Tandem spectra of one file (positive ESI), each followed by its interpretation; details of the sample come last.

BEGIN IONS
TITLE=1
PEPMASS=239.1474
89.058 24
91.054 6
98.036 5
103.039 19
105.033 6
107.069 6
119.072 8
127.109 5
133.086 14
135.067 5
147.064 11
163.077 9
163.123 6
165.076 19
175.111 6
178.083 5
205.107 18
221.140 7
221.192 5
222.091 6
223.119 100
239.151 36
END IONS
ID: Low-mass fragments fit 107.069 C4H11O3+, 89.058 C4H9O2+. Commonly read as 89.058 (polyethylene glycol unit), though other structures fit. Retention time: 1.8 min.

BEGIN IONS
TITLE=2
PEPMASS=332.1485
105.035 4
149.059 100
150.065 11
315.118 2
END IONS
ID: [M+NH4]+ of C18H18O5; a weak lead is Diethylene glycol dibenzoate, O=C(OCCOCCOC(=O)c1ccccc1)c1ccccc1 or something close to it. (p = 0.54). Retention time: 1.7 min.
Candidates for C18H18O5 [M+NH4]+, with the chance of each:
- Diethylene glycol dibenzoate, O=C(OCCOCCOC(=O)c1ccccc1)c1ccccc1: 0.38
- something else: 0.62

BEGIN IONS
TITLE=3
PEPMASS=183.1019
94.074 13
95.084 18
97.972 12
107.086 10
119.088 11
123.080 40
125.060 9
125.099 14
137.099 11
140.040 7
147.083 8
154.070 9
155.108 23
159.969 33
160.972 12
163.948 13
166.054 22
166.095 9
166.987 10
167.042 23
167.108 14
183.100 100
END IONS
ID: Neutral losses: CO to 155.108, C2H4O2 to 123.080. Low-mass fragments fit 155.108 C9H15O2+, 125.060 C7H9O2+, 107.086 C8H11+. Retention time: 2.0 min.

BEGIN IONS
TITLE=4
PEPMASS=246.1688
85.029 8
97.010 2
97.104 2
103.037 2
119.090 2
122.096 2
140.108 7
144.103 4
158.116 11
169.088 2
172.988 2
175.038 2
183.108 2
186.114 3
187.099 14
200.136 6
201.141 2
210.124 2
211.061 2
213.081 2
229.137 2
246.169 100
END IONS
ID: No confident match or formula. Retention time: 1.9 min.

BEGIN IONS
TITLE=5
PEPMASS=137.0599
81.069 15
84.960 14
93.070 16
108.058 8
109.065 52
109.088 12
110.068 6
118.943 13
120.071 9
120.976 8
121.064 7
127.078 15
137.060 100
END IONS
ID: Neutral losses: CO to 109.065, CO2 to 93.070. Fragment formulas: 109.065 C7H9O+, 93.070 C7H9+, 81.069 C6H9+. Ion C8H9O2+, likely [M+H]+ of C8H8O2; structure open. (p = 0.80). Retention time: 2.0 min.
Candidates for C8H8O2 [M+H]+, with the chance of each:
- alpha-Methyl-2-furanacrolein, CC(C=O)=Cc1ccco1: 0.17
- 5,6-dihydro-4H-cyclopenta[b]furan-4-carbaldehyde, O=CC1CCc2occc21: 0.10
- 2,3-bis(ethenyl)but-2-enedial, C=CC(C=O)=C(C=C)C=O: 0.07
- something else: 0.66

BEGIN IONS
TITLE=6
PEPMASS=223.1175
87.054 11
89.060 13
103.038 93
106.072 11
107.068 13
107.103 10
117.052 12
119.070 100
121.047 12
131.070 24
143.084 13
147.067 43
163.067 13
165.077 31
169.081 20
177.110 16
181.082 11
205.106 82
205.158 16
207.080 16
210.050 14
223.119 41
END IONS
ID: Fragments: 205.106 C9H17O5+, 131.070 C6H11O3+, 119.070 C5H11O3+, 103.038 C4H7O3+, 89.060 C4H9O2+. Ion C9H19O6+, likely [M+H]+ of C9H18O6; structure open. (p = 0.78). Retention time: 1.8 min.

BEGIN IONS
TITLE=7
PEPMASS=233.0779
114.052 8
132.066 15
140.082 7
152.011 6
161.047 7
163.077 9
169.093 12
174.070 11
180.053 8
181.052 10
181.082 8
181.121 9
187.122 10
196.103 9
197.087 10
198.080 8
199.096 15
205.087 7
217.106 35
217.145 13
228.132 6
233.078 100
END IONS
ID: Tentative composition C11H14NaO4+. This spectrum alone may not be enough to confirm it. Retention time: 2.0 min.

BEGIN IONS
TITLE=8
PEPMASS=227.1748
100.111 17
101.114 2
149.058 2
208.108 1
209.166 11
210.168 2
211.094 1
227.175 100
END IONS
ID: Peaks explained: 209.166 C12H21N2O+, 100.111 C6H14N+. [M+H]+ of C12H22N2O2; best candidate, uncertain: 1,8-diazacyclotetradecane-2,7-dione, O=C1CCCCC(=O)NCCCCCCN1. (p = 0.62). Retention time: 1.8 min.
Candidates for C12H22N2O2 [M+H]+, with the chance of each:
- 1,8-diazacyclotetradecane-2,7-dione, O=C1CCCCC(=O)NCCCCCCN1: 0.62
- something else: 0.38

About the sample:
MS platform: maXis
Study design: Skin swabs from people with psoriasis and healthy volunteers were sampled at several body sites (leg, arm, back, hand) to map skin molecules. The design compares psoriasis with healthy skin and includes swab blanks, buffer blanks and QC mixes.
Run type: blank
Study: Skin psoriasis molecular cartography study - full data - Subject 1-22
Keywords: Skin, Psoriasis
